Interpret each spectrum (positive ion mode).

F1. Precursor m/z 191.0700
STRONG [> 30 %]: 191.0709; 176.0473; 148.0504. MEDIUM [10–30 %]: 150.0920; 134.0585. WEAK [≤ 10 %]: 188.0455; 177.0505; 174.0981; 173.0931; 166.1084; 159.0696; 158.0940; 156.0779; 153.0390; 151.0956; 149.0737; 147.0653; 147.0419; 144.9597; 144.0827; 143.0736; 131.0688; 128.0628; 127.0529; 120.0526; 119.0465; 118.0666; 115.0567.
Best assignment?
Likely formula C11H10O3 ([M+H]+, ion C11H11O3+). It comes off at 3.6 min.

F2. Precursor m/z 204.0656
STRONG [> 30 %]: 144.0444 [C9H6NO+ (C2H4O2 lost)]. MEDIUM [10–30 %]: 160.1007; 146.0543; 145.0524. WEAK [≤ 10 %]: 188.1071; 188.0701; 187.0684; 177.1075; 174.0799; 172.9780; 163.0797; 162.0907; 161.0814; 160.0711; 153.9596; 149.1148; 148.0924; 144.0789; 137.0723; 133.0723; 131.0503; 129.0685 [C10H9+ (CHNO3 lost)]; 118.0752; 117.0571; 116.0467; 115.0459; 105.0705 [C8H9+ (C3HNO3 lost)]; 103.0563.
Best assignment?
Likely formula C11H9NO3 ([M+H]+, ion C11H10NO3+). It comes off at 3.8 min.

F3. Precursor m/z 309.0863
STRONG [> 30 %]: 263.0812 [C16H11N2O2+ (CH2O2 lost)]. MEDIUM [10–30 %]: 264.0841; 206.0840. WEAK [≤ 10 %]: 309.0885 [precursor]; 291.0789; 281.0941; 265.0866; 245.0712; 236.0880; 235.0822; 234.0791; 233.0727; 232.0648; 221.0708; 217.0725; 209.1035; 207.0886; 205.0759 [C14H9N2+]; 173.0727; 161.0676.
Identity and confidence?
[M+H]+ of C17H12N2O4, probably Flazin, O=C(O)c1cc2c([nH]c3ccccc32)c(-c2ccc(CO)o2)n1. Class: Harmala alkaloids. It comes off at 3.9 min.
Ranked candidates for C17H12N2O4 [M+H]+: Flazin, O=C(O)c1cc2c([nH]c3ccccc32)c(-c2ccc(CO)o2)n1 (80%) | something else (20%)

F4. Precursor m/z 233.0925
STRONG [> 30 %]: 205.0596 [C10H9N2O3+ (C2H4 lost)]; 187.0520. MEDIUM [10–30 %]: 216.0999; 215.0813 [C12H11N2O2+ (H2O lost)]; 188.1015; 159.0566; 147.0646. WEAK [≤ 10 %]: 215.1312; 214.0868; 213.0549; 206.0598; 200.0834; 193.0589 [C9H9N2O3+ (C3H4 lost)]; 191.0005; 188.0549; 187.0838; 186.1064; 185.0717 [C11H9N2O+ (CH4O2 lost)]; 176.0697 [C10H10NO2+ (C2H3NO lost)]; 173.0347 [C9H5N2O2+ (C3H8O lost)]; 160.0972; 159.0798 [C11H11O+ (CH2N2O2 lost)]; 141.0663 [C6H9N2O2+ (C6H4O lost)]; 130.0737; 120.0544; 104.0502 [C7H6N+]; 103.0544 [C8H7+]; 101.9861.
Identity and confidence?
Tentatively nalidixic acid, CCn1cc(C(=O)O)c(=O)c2ccc(C)nc21 (C12H12N2O3, [M+H]+). Class: Diazanaphthalenes. It comes off at 4.0 min.
Ranked candidates for C12H12N2O3 [M+H]+: nalidixic acid, CCn1cc(C(=O)O)c(=O)c2ccc(C)nc21 (58%) | something else (42%)

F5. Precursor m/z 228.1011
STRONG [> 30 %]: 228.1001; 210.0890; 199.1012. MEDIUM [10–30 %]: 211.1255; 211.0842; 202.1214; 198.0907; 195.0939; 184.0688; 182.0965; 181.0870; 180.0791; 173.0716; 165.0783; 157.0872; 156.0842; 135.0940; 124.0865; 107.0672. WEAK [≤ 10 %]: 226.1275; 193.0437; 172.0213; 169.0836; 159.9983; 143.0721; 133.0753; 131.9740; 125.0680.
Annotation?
Likely formula C14H13NO2 ([M+H]+, ion C14H14NO2+). It comes off at 4.0 min.

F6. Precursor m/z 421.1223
STRONG [> 30 %]: 222.0551. MEDIUM [10–30 %]: 223.0583. WEAK [≤ 10 %]: 419.2274; 391.2054; 331.1198; 308.1392; 292.0499; 247.1225; 240.0693 [C11H14NO3S+]; 224.0507; 164.0717; 133.0640.
What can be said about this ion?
Tentative composition C18H26N2NaO4S2+. It comes off at 4.0 min.

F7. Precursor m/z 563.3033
STRONG [> 30 %]: 563.3066 [precursor]. MEDIUM [10–30 %]: 177.1125 [C8H17O4+]. WEAK [≤ 10 %]: 479.2419 [C20H40NaO11+ (C5H8O lost)]; 475.1970; 393.2059 [C16H34NaO9+]; 387.1251; 362.1471; 353.1959; 344.0119; 340.0843; 321.8963; 305.0908; 292.0562; 283.1713; 282.1209; 265.0970; 261.1288; 245.0736; 239.1425 [C17H19O+]; 221.1332 [C17H17+]; 217.0464; 215.1245 [C9H20NaO4+]; 209.0233; 197.0718; 196.0570; 163.0780; 160.0972; 133.0866 [C6H13O3+].
Best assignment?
Likely formula C25H48O12 ([M+Na]+, ion C25H48NaO12+). This ion alone may not settle the call. It comes off at 4.1 min.

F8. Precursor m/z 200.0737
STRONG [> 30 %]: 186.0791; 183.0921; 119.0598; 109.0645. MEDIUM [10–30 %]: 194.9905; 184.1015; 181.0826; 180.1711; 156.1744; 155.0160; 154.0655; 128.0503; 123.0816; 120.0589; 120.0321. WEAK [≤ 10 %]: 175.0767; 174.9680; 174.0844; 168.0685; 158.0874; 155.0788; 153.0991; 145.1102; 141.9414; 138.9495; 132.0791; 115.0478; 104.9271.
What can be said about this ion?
Ion formula C9H14NO2S+; adduct and structure open. A better scan would help confirm this. Much of the strong signal is not assigned to this ion. It comes off at 4.1 min.

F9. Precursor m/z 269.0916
STRONG [> 30 %]: 223.0862 [C14H11N2O+ (CH2O2 lost)]; 185.0701 [C11H9N2O+ (C4H4O2 lost)]. MEDIUM [10–30 %]: 251.0811 [C15H11N2O2+ (H2O lost)]; 224.0893; 167.0599 [C11H7N2+]. WEAK [≤ 10 %]: 269.0911 [precursor]; 252.0848; 213.0639; 206.0824; 186.0736.
Best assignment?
Tentatively 4-oxo-4-(9H-pyrido[3,4-b]indol-1-yl)butanoic acid, O=C(O)CCC(=O)c1nccc2c1[nH]c1ccccc12 (C15H12N2O3, [M+H]+). It comes off at 4.2 min.
Ranked candidates for C15H12N2O3 [M+H]+: 4-oxo-4-(9H-pyrido[3,4-b]indol-1-yl)butanoic acid, O=C(O)CCC(=O)c1nccc2c1[nH]c1ccccc12 (51%) | something else (49%)

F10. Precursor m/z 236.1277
STRONG [> 30 %]: 194.1169 [C11H16NO2+ (C2H2O lost)]; 152.0703 [C8H10NO2+ (C5H8O lost)]; 148.1130 [C10H14N+ (C3H4O3 lost)]; 148.0742 [C9H10NO+ (C4H8O2 lost)]; 138.0537 [C7H8NO2+ (C6H10O lost)]. MEDIUM [10–30 %]: 195.1174; 191.1511; 190.1223 [C12H16NO+ (CH2O2 lost)]; 181.0929; 163.0919; 139.0607; 136.0909; 135.0909; 135.0642; 134.0601 [C8H8NO+]; 122.0614; 106.0649 [C7H8N+]. WEAK [≤ 10 %]: 236.1280 [precursor]; 217.0496; 196.1248; 195.0283; 192.0452; 182.0478; 180.1069; 175.0824; 149.0726; 120.0804 [C8H10N+]; 118.9640.
What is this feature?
Likely formula C13H17NO3 ([M+H]+, ion C13H18NO3+). It comes off at 4.3 min.

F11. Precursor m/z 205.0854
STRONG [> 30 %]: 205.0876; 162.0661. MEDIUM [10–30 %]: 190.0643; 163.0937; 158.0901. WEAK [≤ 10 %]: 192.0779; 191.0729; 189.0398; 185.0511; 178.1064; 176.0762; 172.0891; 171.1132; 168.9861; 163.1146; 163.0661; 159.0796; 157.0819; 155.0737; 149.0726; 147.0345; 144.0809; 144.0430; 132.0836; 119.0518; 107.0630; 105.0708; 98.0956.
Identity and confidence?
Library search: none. No formula scored well. Losses from the precursor: CH2O2 to 159.0796, CH4S to 157.0819. Small ions: 144.0809 C10H10N+, 105.0708 C8H9+, 98.0956 C6H12N+. It comes off at 4.3 min.

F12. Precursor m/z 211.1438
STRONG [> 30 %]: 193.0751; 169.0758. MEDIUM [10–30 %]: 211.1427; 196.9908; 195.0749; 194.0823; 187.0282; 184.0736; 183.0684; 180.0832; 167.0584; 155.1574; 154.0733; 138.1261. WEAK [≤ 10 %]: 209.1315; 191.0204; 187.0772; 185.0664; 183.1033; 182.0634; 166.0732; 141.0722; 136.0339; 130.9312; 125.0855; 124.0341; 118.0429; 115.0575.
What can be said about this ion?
Tentative composition C11H19N2O2+. A better scan would help confirm this. Much of the strong signal is not assigned to this ion. It comes off at 4.4 min.

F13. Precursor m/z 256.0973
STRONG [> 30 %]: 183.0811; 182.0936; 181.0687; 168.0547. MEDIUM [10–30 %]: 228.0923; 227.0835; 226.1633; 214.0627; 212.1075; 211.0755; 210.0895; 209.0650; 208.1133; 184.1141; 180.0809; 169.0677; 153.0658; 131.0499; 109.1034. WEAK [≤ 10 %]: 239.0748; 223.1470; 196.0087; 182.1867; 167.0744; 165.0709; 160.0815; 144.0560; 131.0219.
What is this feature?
Tentative composition C15H14NO3+. It comes off at 4.4 min.

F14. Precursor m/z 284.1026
STRONG [> 30 %]: 213.0671 [C12H9N2O2+ (C3H5NO lost)]; 185.0707 [C11H9N2O+ (C4H5NO2 lost)]; 167.0572. MEDIUM [10–30 %]: 242.1196; 238.0989; 196.1140; 195.0538 [C12H7N2O+ (C3H7NO2 lost)]; 186.0722; 130.0639 [C9H8N+]. WEAK [≤ 10 %]: 265.0992; 237.1056; 226.1196; 224.0970; 219.1766; 218.1191; 215.0615; 190.1357; 182.0967 [C13H12N+]; 181.0858; 178.9431; 176.0930; 161.0371; 154.0539; 151.0749 [C9H11O2+]; 150.0572; 140.0527; 131.0481 [C9H7O+]; 118.0612 [C3H8N3O2+].
Identity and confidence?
Likely formula C15H13N3O3 ([M+H]+, ion C15H14N3O3+). It comes off at 4.5 min.
Ranked candidates for C15H13N3O3 [M+H]+: 2-(9H-pyrido[3,4-b]indole-3-carbonylamino)propanoic acid, CC(NC(=O)c1cc2c(cn1)[nH]c1ccccc12)C(=O)O (21%) | something else (79%)

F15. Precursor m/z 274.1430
STRONG [> 30 %]: 228.1386 [C15H18NO+ (CH2O2 lost)]; 200.1430 [C14H18N+ (C2H2O3 lost)]. MEDIUM [10–30 %]: 229.1422; 186.0893 [C12H12NO+ (C4H8O2 lost)]; 174.0925; 158.0972 [C11H12N+]; 131.0844 [C10H11+]. WEAK [≤ 10 %]: 224.0700; 205.0407; 201.1446; 187.0910; 185.1011; 183.0792 [C13H11O+ (C3H9NO2 lost)]; 174.0523; 172.1096; 172.0760 [C11H10NO+]; 160.0768; 157.0905; 155.0856 [C12H11+]; 137.0982; 136.0974 [C5H14NO3+]; 135.0908; 134.1010; 129.0709 [C10H9+]; 121.1056; 115.0547 [C9H7+]; 112.0074; 110.0950 [C7H12N+].
Annotation?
Likely formula C16H19NO3 ([M+H]+, ion C16H20NO3+). It comes off at 4.6 min.

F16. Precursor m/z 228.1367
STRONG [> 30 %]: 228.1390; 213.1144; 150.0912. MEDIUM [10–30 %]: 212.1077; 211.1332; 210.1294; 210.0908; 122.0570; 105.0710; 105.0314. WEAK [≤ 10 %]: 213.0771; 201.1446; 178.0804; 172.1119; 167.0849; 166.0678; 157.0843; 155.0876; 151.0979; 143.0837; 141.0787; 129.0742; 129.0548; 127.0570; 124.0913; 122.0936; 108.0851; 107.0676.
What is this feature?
Tentative composition C15H18NO+. The call may need more than this one scan. It comes off at 4.6 min.

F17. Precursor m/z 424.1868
STRONG [> 30 %]: 424.1834 [precursor]; 290.1282 [C18H16N3O+]. MEDIUM [10–30 %]: 406.1719 [C23H24N3O4+ (H2O lost)]; 291.1321; 274.1343 [C18H16N3+]. WEAK [≤ 10 %]: 407.1671; 396.2010; 388.1655; 376.1632; 364.1337; 362.1494; 342.1642; 333.1490; 332.1359; 328.1587; 309.1275; 304.1424; 275.1504; 273.1147; 272.1172 [C18H14N3+]; 262.1455; 216.0644; 190.0861 [C11H12NO2+]; 174.0561; 166.0803; 159.0007; 139.0218; 135.0429.
Identity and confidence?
Likely formula C23H25N3O5 ([M+H]+, ion C23H26N3O5+). It comes off at 4.7 min.

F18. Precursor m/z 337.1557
STRONG [> 30 %]: 202.0869 [C12H12NO2+]; 160.0752 [C10H10NO+]; 159.0920 [C10H11N2+]. MEDIUM [10–30 %]: 277.1324 [C18H17N2O+ (C2H4O2 lost)]; 203.0856 [C16H11+]; 170.0608 [C11H8NO+]; 161.0809. WEAK [≤ 10 %]: 321.1277; 319.1424 [C20H19N2O2+ (H2O lost)]; 293.0907 [C17H13N2O3+ (C3H8 lost)]; 249.1129; 243.1057; 217.1088; 216.0832; 186.0313; 185.1045; 176.0807; 169.0764 [C11H9N2+]; 167.0789; 162.0814; 149.0554; 147.1259; 143.0746; 142.0669; 133.0782; 132.0767; 123.0872; 105.0698 [C8H9+].
What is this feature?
Likely formula C20H20N2O3 ([M+H]+, ion C20H21N2O3+). It comes off at 4.8 min.
Ranked candidates for C20H20N2O3 [M+H]+: COC(=O)C(Cc1c[nH]c2ccccc12)NC(=O)Cc1ccccc1 (15%) | something else (85%)

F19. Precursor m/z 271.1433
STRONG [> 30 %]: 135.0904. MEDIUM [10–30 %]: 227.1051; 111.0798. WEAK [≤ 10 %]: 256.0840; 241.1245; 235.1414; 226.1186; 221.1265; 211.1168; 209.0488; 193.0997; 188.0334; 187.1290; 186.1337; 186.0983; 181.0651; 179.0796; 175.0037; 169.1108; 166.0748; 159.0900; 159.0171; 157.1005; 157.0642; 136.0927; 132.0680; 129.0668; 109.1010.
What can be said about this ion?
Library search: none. Formula candidates: C16H19N2O2+ 0.59. If right, neutral C16H18N2O2, [M+H]+. If C16H19N2O2+: fragments: 227.1051 C15H15O2+, 221.1265 C12H17N2O2+, 193.0997 C15H13+, 181.0651 C13H9O+, 179.0796 C9H11N2O2+, 159.0900 C10H11N2+, 157.1005 C12H13+, 157.0642 C11H9O+, 135.0904 C8H11N2+, 129.0668 C5H9N2O2+, 111.0798 C7H11O+, 109.1010 C8H13+. It comes off at 4.8 min.

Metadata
Organism: Actinomycetes
Study design: Actinomycete strains were extracted with different solvents and profiled by LC-MS/MS to mine peptides and other novel compounds. The design compares extracts of several strains and extraction fractions.
Title: T ISH SEVEN STRAIN MODELLING
MassIVE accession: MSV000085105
